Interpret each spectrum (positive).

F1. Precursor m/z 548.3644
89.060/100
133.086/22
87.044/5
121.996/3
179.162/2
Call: By mass alone: 89.060 C4H9O2+. Often a marker: 89.060 (polyethylene glycol unit); isomers are possible. Elutes at 116 s.

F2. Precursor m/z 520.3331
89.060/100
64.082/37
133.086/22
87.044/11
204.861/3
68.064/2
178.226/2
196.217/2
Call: By mass alone: 89.060 C4H9O2+, 87.044 C4H7O2+. Often a marker: 89.060 (polyethylene glycol unit); isomers are possible. Elutes at 116 s.

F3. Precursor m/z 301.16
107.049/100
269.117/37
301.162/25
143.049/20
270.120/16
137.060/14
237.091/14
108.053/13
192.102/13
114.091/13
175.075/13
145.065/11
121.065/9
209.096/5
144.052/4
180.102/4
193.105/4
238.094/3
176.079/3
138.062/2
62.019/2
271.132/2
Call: By mass alone: 121.065 C8H9O+, 114.091 C6H12NO+, 107.049 C7H7O+. Elutes at 117 s.

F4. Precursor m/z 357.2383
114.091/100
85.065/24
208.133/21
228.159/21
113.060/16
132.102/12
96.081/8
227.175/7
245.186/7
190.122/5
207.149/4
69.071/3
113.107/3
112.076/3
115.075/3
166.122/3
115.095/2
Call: By mass alone: 114.091 C6H12NO+, 113.060 C6H9O2+, 96.081 C6H10N+, 85.065 C5H9O+. Elutes at 118 s.

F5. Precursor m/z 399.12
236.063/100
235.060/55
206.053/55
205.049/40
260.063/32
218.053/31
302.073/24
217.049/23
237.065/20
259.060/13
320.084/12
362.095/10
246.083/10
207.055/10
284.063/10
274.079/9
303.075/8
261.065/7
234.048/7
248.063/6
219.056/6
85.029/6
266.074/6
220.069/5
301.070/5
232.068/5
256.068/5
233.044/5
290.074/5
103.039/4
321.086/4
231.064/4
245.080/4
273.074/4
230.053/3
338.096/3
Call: Best ion formula, uncertain: C18H21O10+. The selected precursor is its M+2 isotope peak. Elutes at 118 s.

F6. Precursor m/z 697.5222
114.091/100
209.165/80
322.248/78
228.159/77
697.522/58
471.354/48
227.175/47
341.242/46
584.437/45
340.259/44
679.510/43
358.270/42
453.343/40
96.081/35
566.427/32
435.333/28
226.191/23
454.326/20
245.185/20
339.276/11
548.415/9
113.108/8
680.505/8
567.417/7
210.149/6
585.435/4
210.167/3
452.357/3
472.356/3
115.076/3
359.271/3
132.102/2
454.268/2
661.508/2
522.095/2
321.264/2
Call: By mass alone: 114.091 C6H12NO+, 113.108 C6H13N2+, 96.081 C6H10N+. Elutes at 121 s.

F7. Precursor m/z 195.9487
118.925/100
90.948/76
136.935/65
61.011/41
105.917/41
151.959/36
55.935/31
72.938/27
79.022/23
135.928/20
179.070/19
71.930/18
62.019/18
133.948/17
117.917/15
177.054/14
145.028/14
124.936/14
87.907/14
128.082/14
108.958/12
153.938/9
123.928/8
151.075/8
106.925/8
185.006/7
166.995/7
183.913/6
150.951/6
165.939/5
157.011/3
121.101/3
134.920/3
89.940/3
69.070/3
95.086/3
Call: Reads as inorganic or metal-containing ion. (p = 0.80). Elutes at 122 s.

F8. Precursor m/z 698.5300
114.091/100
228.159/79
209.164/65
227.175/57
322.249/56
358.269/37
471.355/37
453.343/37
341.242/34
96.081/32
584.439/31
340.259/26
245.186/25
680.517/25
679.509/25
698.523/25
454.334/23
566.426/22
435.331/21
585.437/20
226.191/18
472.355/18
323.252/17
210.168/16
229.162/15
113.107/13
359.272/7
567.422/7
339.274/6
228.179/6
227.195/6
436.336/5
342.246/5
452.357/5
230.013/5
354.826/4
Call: By mass alone: 113.107 C6H13N2+, 96.081 C6H10N+. Elutes at 122 s.

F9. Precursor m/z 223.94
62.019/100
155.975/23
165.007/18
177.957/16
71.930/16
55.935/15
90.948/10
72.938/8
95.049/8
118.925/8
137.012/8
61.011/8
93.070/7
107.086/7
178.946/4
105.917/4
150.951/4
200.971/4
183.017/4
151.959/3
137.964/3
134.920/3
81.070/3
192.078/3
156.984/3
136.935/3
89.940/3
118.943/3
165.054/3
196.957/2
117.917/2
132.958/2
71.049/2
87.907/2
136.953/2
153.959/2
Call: Reads as inorganic or metal-containing ion. A better scan would help confirm this. (p = 0.78). Elutes at 122 s.

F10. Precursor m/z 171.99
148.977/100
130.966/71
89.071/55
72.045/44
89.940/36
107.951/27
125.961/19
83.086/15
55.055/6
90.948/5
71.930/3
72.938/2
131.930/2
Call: Reads as inorganic or metal-containing ion. (p = 0.80). Elutes at 123 s.

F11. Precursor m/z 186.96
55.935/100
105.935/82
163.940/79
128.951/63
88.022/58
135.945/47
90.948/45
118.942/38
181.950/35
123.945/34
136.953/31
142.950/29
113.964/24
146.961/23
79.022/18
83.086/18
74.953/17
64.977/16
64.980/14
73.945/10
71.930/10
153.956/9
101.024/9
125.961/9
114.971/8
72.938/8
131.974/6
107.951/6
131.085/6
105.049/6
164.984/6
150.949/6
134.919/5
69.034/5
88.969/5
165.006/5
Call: Reads as inorganic or metal-containing ion. (p = 0.80). Elutes at 125 s.

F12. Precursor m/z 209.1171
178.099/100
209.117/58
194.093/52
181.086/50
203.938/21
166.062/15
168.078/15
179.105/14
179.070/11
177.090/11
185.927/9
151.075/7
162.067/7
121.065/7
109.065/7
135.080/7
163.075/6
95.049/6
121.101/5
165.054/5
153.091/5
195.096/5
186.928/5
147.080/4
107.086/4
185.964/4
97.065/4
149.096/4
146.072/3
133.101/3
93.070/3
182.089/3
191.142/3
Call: By mass alone: 95.049 C6H7O+. Elutes at 126 s.

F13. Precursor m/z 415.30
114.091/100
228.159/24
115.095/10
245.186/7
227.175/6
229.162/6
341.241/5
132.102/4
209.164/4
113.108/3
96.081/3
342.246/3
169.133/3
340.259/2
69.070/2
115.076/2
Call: C21H40N3O5+; most likely C21H39N3O5 as [M+H]+. No structure assigned. The selected precursor is its M+1 isotope peak. (p = 0.70). Elutes at 127 s.

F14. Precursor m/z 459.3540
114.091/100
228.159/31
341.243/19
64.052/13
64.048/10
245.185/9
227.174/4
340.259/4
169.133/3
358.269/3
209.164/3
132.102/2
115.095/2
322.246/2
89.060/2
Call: By mass alone: 114.091 C6H12NO+. Elutes at 128 s.

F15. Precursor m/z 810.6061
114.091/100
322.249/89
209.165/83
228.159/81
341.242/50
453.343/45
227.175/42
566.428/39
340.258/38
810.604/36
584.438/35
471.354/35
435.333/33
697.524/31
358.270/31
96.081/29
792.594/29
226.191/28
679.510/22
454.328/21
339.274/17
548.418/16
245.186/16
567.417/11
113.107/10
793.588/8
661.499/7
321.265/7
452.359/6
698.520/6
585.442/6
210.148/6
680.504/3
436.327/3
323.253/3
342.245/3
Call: By mass alone: 114.091 C6H12NO+, 113.107 C6H13N2+, 96.081 C6H10N+. Elutes at 128 s.

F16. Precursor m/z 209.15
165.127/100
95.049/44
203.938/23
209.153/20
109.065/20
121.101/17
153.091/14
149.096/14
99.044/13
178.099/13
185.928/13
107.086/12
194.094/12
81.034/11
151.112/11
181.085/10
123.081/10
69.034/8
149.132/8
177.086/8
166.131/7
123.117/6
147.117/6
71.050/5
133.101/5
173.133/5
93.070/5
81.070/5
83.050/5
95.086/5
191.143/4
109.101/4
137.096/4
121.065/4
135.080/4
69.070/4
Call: By mass alone: 71.050 C4H7O+. Elutes at 129 s.

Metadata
Source: Euphorbiaceae
Acquired on: Q-Exactive Plus
Preparation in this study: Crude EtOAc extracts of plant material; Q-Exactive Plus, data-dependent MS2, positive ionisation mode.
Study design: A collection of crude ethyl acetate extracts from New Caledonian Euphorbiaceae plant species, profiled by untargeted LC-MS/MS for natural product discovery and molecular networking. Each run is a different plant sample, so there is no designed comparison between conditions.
Extract: ethyl acetate
Setting: New Caledonia
Method: Q-Exactive Plus, ddMS2, positive mode
Material: plant crude extract
Data set: New Caledonian Euphorbiaceae part1
MassIVE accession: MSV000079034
